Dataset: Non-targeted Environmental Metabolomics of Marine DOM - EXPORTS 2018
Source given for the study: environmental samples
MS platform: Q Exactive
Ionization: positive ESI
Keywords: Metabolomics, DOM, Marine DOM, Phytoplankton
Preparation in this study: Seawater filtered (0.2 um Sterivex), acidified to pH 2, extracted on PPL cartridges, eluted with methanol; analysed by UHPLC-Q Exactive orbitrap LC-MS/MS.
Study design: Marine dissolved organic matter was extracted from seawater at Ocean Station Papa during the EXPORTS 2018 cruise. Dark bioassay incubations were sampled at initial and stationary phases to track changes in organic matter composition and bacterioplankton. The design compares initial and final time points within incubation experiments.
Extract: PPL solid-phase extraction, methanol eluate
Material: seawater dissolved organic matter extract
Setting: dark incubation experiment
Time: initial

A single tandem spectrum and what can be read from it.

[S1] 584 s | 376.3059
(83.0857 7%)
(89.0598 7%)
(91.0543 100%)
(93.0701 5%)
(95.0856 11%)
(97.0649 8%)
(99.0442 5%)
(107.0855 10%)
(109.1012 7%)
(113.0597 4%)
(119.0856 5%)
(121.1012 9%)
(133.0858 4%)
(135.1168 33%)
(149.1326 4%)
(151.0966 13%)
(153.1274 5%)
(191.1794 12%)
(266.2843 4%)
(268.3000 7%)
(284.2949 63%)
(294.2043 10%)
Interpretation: Composition C20H42NO5+; not identified further. A better scan would help confirm this.
Assigned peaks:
m/z 83.0857 C6H11+
m/z 91.0543 C7H7+
m/z 93.0701 C7H9+
m/z 95.0856 C7H11+
m/z 97.0649 C6H9O+
m/z 99.0442 C5H7O2+
m/z 107.0855 C8H11+
m/z 109.1012 C8H13+
m/z 113.0597 C6H9O2+
m/z 119.0856 C9H11+
m/z 121.1012 C9H13+
m/z 135.1168 C10H15+
m/z 151.0966 C6H15O4+
m/z 153.1274 C10H17O+
m/z 191.1794 C14H23+ (C6H19NO5 lost)
m/z 266.2843 C18H36N+ (C2H6O5 lost)
m/z 268.3000 C18H38N+ (C2H4O5 lost)
m/z 284.2949 C18H38NO+ (C2H4O4 lost)
